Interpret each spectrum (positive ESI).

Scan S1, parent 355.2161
107.0688 999 C4H11O3+
125.0929 72
129.0688 72 C10H9+
149.0959 69 C10H13O+
151.1079 66
163.0793 63 C7H15O2S+ (C9H20O4 lost)
169.0460 66
169.1857 63
240.2282 66
245.1902 72 C14H29OS+ (C2H6O5 lost)
275.2535 126 C16H35O3+ (SO3 lost)
277.2108 76
353.2039 107
353.3706 79
Annotation: [M+H]+ of C16H34O6S; a weak lead is 2-(2-dodecoxyethoxy)ethyl hydrogen sulfate, CCCCCCCCCCCCOCCOCCOS(=O)(=O)O or something close to it. This scan alone may not settle the call. Elutes at 6.2 min.
Ranked candidates for C16H34O6S [M+H]+: 0.70 2-(2-dodecoxyethoxy)ethyl hydrogen sulfate, CCCCCCCCCCCCOCCOCCOS(=O)(=O)O; 0.30 other

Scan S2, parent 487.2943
133.0853 263 C6H13O3+
155.0955 152
167.1026 94
177.1103 263 C8H17O4+
221.1329 97
239.1461 409
257.2477 120 C16H33O2+
291.2320 126
359.2039 91
363.3024 97
407.3342 999 C22H47O6+ (SO3 lost)
408.3380 269
409.3331 133
441.3109 117
Annotation: [M+H]+ of C22H46O9S; a weak lead is C12-alkyl-5-ethoxy-sulfate, CCCCCCCCCCCCOCCOCCOCCOCCOCCOS(=O)(=O)O or something close to it. This scan alone may not settle the call. Elutes at 6.5 min.
Ranked candidates for C22H46O9S [M+H]+: 0.69 C12-alkyl-5-ethoxy-sulfate, CCCCCCCCCCCCOCCOCCOCCOCCOCCOS(=O)(=O)O; 0.31 other

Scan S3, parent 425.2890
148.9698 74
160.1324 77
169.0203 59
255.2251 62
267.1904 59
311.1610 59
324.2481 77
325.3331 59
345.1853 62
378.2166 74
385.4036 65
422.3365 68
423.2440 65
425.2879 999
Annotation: Tentative composition C22H42NaO6+. This ion alone may not settle the call. Elutes at 7.4 min.

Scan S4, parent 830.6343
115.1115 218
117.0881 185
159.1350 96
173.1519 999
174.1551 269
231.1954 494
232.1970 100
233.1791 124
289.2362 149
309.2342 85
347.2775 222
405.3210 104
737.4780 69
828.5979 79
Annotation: Tentative composition C43H89O14+. The selected precursor is its M+1 isotope peak. Elutes at 7.6 min.

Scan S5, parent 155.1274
112.0868 179 C5H10N3+ (C2H5N lost)
135.7834 52
155.1286 999 precursor
Annotation: Tentative composition C7H15N4+. This scan alone may not settle the call. Elutes at 9.9 min.
Ranked candidates for C7H14N4 [M+H]+: 0.17 1,3,5-triazatricyclo[3.3.1.13,7]decan-7-amine, NC12CN3CN(CN(C3)C1)C2; 0.83 other

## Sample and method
Organism or sample type: Homo sapiens
Mass spectrometer: maXis
Material: skin swab
Project: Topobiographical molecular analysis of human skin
